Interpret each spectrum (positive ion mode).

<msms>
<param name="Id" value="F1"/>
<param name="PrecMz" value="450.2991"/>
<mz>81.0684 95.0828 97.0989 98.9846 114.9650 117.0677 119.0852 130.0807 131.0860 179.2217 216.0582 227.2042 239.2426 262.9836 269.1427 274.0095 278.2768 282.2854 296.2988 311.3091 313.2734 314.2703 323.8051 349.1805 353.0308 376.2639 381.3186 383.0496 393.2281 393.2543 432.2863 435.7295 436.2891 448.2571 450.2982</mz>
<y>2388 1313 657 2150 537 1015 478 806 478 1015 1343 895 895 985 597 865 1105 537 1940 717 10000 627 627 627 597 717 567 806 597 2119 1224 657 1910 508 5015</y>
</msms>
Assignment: A weak lead: LPE O-17:2, C22H44NO6P, [M+H]+. This scan alone may not settle the call. Estimated probability 0.65. Eluted at 6.1 min.
Peak assignments: 81.0684 = C6H9+; 98.9846 = H4O4P+; 119.0852 = C9H11+; 131.0860 = C10H11+; 313.2734 = C19H37O3+; 314.2703 = C18H36NO3+; 349.1805 = C16H30O6P+; 376.2639 = C19H39NO4P+ (C3H6O2 lost); 432.2863 = C22H43NO5P+ (H2O lost); 450.2982 = precursor

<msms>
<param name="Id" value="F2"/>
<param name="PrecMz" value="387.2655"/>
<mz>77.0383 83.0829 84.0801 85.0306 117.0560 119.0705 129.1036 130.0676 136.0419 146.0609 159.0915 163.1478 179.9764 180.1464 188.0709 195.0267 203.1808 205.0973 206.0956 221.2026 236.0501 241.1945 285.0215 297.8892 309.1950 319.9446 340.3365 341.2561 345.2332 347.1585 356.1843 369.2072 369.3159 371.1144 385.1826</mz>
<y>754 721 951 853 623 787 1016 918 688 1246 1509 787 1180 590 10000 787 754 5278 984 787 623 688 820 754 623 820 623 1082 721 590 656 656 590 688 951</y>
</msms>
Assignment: [M+H]+ of C23H34N2O3; a weak lead is N-Lauroyl Tryptophan, CCCCCCCCCCCC(=O)NC(Cc1c[nH]c2ccccc12)C(=O)O or something close to it. Estimated probability 0.55. Eluted at 6.1 min.
Possible structures for C23H34N2O3 [M+H]+ (probability): N-Lauroyl Tryptophan, CCCCCCCCCCCC(=O)NC(Cc1c[nH]c2ccccc12)C(=O)O: 0.55; [(2S)-2-amino-3-(1H-indol-3-yl)propanoyl] dodecanoate, CCCCCCCCCCCC(=O)OC(=O)C(N)Cc1c[nH]c2ccccc12: 0.04; not listed: 0.41
Peak assignments: 77.0383 = C6H5+; 84.0801 = C5H10N+; 117.0560 = C5H9O3+; 119.0705 = C5H11O3+; 129.1036 = C6H13N2O+; 146.0609 = C9H8NO+; 159.0915 = C10H11N2+; 163.1478 = C12H19+; 188.0709 = C11H10NO2+; 203.1808 = C15H23+; 205.0973 = C11H13N2O2+; 206.0956 = C15H12N+; 221.2026 = C14H25N2+; 241.1945 = C18H25+; 309.1950 = C20H25N2O+ (C3H10O2 lost); 341.2561 = C22H33N2O+ (CH2O2 lost)

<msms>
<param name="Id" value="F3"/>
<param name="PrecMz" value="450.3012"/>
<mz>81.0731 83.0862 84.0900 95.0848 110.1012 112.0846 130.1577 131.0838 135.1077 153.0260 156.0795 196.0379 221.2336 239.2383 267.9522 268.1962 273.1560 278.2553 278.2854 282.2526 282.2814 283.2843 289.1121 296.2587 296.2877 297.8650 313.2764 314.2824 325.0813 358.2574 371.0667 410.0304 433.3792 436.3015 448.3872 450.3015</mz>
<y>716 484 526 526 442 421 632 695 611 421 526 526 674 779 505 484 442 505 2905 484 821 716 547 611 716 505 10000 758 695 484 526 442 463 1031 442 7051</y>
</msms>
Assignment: A weak lead: LPE O-17:2, C22H44NO6P, [M+H]+. This scan alone may not settle the call. Estimated probability 0.64. Eluted at 6.1 min.
Peak assignments: 83.0862 = C6H11+; 95.0848 = C7H11+; 130.1577 = C8H20N+; 239.2383 = C16H31O+; 278.2854 = C19H36N+; 282.2814 = C18H36NO+; 296.2587 = C18H34NO2+; 313.2764 = C19H37O3+; 450.3015 = precursor

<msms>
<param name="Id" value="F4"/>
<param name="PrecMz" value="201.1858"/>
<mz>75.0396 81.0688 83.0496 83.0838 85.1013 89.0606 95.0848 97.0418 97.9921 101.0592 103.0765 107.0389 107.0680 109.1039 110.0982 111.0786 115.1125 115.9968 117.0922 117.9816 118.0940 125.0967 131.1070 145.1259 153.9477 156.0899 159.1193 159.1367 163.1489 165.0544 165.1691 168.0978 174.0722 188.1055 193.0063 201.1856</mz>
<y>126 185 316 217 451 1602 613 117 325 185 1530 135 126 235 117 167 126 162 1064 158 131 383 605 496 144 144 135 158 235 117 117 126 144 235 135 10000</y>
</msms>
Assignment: Ion C12H25O2+, likely [M+H]+ of C12H24O2; structure open. Estimated probability 0.94. Eluted at 6.1 min.
Possible structures for C12H24O2 [M+H]+ (probability): Dodecanoic acid, CCCCCCCCCCCC(=O)O: 0.30; not listed: 0.70
Peak assignments: 81.0688 = C6H9+; 83.0496 = C5H7O+; 85.1013 = C6H13+; 95.0848 = C7H11+; 101.0592 = C5H9O2+; 103.0765 = C5H11O2+ (C7H14 lost); 115.1125 = C7H15O+ (C5H10O lost); 117.0922 = C6H13O2+ (C6H12 lost); 131.1070 = C7H15O2+ (C5H10 lost); 159.1367 = C9H19O2+ (C3H6 lost); 201.1856 = precursor

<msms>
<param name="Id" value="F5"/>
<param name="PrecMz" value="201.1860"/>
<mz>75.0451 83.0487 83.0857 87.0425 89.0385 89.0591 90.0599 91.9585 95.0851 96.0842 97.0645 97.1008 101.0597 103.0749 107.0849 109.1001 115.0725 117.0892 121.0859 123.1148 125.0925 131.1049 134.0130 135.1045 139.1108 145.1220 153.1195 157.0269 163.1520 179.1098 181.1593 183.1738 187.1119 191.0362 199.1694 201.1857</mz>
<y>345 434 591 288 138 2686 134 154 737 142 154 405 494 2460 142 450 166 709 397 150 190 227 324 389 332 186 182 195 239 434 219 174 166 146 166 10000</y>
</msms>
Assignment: Ion C12H25O2+, likely [M+H]+ of C12H24O2; structure open. Estimated probability 0.95. Eluted at 6.1 min.
Possible structures for C12H24O2 [M+H]+ (probability): Dodecanoic acid, CCCCCCCCCCCC(=O)O: 0.30; not listed: 0.70
Peak assignments: 75.0451 = C3H7O2+; 83.0487 = C5H7O+; 83.0857 = C6H11+; 87.0425 = C4H7O2+; 95.0851 = C7H11+; 97.0645 = C6H9O+; 97.1008 = C7H13+; 101.0597 = C5H9O2+; 103.0749 = C5H11O2+ (C7H14 lost); 107.0849 = C8H11+ (C4H14O2 lost); 109.1001 = C8H13+ (C4H12O2 lost); 139.1108 = C9H15O+ (C3H10O lost); 145.1220 = C8H17O2+ (C4H8 lost); 183.1738 = C12H23O+ (H2O lost); 201.1857 = precursor

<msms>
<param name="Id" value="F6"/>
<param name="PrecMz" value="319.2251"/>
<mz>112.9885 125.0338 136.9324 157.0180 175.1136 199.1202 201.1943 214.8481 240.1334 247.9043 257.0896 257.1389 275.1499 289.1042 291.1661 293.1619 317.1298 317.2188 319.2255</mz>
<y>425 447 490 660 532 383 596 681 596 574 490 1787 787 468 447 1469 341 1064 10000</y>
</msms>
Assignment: Best ion formula, uncertain: C20H31O3+. This scan alone may not settle the call. Eluted at 6.1 min.

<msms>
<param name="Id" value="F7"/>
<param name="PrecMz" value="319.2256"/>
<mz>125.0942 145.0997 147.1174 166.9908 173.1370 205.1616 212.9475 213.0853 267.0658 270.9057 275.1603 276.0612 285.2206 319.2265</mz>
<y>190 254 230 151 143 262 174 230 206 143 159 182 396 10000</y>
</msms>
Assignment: Best ion formula, uncertain: C20H31O3+. This scan alone may not settle the call. Eluted at 6.2 min.

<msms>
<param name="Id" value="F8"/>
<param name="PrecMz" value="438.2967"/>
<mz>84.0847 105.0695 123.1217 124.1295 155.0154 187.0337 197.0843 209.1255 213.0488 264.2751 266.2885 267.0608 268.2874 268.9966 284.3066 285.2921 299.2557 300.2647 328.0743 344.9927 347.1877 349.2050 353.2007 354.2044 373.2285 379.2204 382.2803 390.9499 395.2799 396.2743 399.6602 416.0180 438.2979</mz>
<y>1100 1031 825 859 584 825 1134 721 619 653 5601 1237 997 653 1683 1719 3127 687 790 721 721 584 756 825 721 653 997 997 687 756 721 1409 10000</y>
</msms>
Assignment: The ion is C21H45NO6P+. This scan alone may not settle the call. Eluted at 6.2 min.

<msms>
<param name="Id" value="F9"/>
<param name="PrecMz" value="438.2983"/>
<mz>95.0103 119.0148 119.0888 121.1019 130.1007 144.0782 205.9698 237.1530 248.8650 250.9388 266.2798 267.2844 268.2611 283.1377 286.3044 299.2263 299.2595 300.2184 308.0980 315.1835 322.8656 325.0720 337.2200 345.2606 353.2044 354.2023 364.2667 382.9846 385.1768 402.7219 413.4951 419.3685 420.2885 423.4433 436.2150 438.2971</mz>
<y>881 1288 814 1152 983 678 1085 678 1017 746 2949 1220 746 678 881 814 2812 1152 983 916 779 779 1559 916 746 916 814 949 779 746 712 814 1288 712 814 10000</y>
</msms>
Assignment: The ion is C21H45NO6P+. This scan alone may not settle the call. Eluted at 6.3 min.

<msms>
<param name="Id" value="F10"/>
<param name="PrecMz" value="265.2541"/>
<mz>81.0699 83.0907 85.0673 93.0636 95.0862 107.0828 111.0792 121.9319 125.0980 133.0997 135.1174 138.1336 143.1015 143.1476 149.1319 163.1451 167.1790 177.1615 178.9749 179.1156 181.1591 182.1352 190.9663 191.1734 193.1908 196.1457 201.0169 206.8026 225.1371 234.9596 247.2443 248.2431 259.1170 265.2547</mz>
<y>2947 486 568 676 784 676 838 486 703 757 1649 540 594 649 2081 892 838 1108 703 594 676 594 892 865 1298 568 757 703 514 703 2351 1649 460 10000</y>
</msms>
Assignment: The ion is C18H33O+. Eluted at 6.3 min.

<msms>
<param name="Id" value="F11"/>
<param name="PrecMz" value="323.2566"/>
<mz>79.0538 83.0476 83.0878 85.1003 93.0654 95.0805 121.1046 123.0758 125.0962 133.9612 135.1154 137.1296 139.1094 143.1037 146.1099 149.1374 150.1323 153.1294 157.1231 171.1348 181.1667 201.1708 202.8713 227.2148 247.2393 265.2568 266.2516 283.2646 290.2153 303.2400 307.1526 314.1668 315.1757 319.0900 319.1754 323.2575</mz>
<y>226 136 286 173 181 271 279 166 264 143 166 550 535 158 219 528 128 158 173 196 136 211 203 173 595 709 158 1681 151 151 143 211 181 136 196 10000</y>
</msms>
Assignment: Best ion formula, uncertain: C20H35O3+. This scan alone may not settle the call. Eluted at 6.3 min.

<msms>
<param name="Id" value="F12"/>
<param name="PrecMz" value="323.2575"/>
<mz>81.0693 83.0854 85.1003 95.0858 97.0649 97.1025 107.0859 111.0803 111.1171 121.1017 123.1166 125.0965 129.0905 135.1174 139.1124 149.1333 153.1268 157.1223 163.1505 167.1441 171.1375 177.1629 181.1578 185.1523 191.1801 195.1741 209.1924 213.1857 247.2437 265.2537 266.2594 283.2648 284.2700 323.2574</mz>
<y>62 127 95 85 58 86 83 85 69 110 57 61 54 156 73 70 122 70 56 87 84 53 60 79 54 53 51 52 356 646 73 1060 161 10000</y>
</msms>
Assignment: Best ion formula, uncertain: C18H36NaO3+. Estimated probability 0.85. Eluted at 6.3 min.
Peak assignments: 81.0693 = C6H9+; 83.0854 = C6H11+; 85.1003 = C6H13+; 95.0858 = C7H11+; 97.0649 = C6H9O+; 97.1025 = C7H13+; 107.0859 = C8H11+; 111.0803 = C7H11O+; 111.1171 = C8H15+; 121.1017 = C9H13+; 123.1166 = C9H15+; 125.0965 = C8H13O+; 129.0905 = C7H13O2+; 135.1174 = C10H15+; 139.1124 = C9H15O+; 149.1333 = C11H17+; 153.1268 = C10H17O+; 157.1223 = C9H17O2+; 167.1441 = C11H19O+; 171.1375 = C10H19O2+; 185.1523 = C11H21O2+; 195.1741 = C13H23O+; 213.1857 = C13H25O2+; 247.2437 = C18H31+ (H5NaO3 lost); 265.2537 = C18H33O+ (H3NaO2 lost); 283.2648 = C18H35O2+ (HNaO lost); 323.2574 = precursor

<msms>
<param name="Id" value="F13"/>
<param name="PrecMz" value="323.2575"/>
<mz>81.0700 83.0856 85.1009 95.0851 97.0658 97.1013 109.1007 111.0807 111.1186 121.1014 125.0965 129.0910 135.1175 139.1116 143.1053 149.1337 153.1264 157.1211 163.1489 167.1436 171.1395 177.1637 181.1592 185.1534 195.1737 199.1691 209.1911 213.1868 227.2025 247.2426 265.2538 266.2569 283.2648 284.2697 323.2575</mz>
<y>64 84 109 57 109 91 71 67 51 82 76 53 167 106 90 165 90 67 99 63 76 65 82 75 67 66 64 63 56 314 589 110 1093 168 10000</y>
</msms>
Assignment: Best ion formula, uncertain: C18H36NaO3+. Estimated probability 0.85. Eluted at 6.3 min.
Peak assignments: 81.0700 = C6H9+; 83.0856 = C6H11+; 85.1009 = C6H13+; 95.0851 = C7H11+; 97.0658 = C6H9O+; 97.1013 = C7H13+; 109.1007 = C8H13+; 111.0807 = C7H11O+; 121.1014 = C9H13+; 125.0965 = C8H13O+; 129.0910 = C7H13O2+; 135.1175 = C10H15+; 139.1116 = C9H15O+; 143.1053 = C8H15O2+; 149.1337 = C11H17+; 157.1211 = C9H17O2+; 163.1489 = C12H19+; 167.1436 = C11H19O+; 171.1395 = C10H19O2+; 177.1637 = C13H21+; 181.1592 = C12H21O+; 185.1534 = C11H21O2+; 199.1691 = C12H23O2+; 209.1911 = C14H25O+; 213.1868 = C13H25O2+; 227.2025 = C14H27O2+ (C4H9NaO lost); 247.2426 = C18H31+ (H5NaO3 lost); 265.2538 = C18H33O+ (H3NaO2 lost); 283.2648 = C18H35O2+ (HNaO lost); 323.2575 = precursor

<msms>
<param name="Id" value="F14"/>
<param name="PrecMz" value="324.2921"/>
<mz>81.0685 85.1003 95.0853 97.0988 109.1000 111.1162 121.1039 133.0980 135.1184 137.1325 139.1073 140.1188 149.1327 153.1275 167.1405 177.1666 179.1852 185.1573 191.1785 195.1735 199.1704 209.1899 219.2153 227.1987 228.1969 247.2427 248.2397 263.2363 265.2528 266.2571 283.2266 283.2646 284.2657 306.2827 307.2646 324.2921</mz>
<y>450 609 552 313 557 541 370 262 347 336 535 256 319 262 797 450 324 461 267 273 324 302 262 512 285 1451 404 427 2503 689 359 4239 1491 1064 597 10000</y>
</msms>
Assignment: Best ion formula, uncertain: C20H38NO2+. Estimated probability 0.64. Eluted at 6.4 min.
Peak assignments: 81.0685 = C6H9+; 85.1003 = C6H13+; 95.0853 = C7H11+; 109.1000 = C8H13+; 111.1162 = C8H15+; 135.1184 = C10H15+; 137.1325 = C10H17+; 149.1327 = C11H17+; 153.1275 = C10H17O+; 191.1785 = C14H23+; 195.1735 = C13H23O+; 199.1704 = C12H23O2+; 209.1899 = C14H25O+; 227.1987 = C14H27O2+ (C6H11N lost); 228.1969 = C13H26NO2+ (C7H12 lost); 247.2427 = C18H31+ (C2H7NO2 lost); 248.2397 = C17H30N+ (C3H8O2 lost); 263.2363 = C18H31O+ (C2H7NO lost); 265.2528 = C18H33O+ (C2H5NO lost); 283.2646 = C18H35O2+ (C2H3N lost); 307.2646 = C20H35O2+ (NH3 lost); 324.2921 = precursor

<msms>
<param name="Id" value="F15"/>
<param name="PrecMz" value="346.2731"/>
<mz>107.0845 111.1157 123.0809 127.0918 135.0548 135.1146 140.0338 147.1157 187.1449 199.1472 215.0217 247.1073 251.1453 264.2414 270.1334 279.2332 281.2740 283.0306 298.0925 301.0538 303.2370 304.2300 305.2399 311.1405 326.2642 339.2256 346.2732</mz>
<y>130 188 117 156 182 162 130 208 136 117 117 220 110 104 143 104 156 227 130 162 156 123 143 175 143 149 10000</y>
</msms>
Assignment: Best ion formula, uncertain: C22H36NO2+. This scan alone may not settle the call. Eluted at 6.4 min.

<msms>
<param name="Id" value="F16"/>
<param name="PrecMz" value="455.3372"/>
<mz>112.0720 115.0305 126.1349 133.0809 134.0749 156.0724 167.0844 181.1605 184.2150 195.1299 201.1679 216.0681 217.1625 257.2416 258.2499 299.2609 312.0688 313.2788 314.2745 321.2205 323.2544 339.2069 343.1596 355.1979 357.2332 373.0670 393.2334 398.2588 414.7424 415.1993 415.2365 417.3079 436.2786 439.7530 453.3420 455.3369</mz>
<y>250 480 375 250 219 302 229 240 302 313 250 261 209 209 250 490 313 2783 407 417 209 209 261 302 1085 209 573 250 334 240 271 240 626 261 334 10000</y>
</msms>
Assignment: Best ion formula, uncertain: C24H48NaO6+. This scan alone may not settle the call. Eluted at 6.4 min.

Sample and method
Source: Homo sapiens
MS platform: impact
Material: feces
Clinical group: healthy
Extract: ethanol-water (9:1)
Time: day 2
Method: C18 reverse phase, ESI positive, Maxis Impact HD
Study: Malawi Legume Study
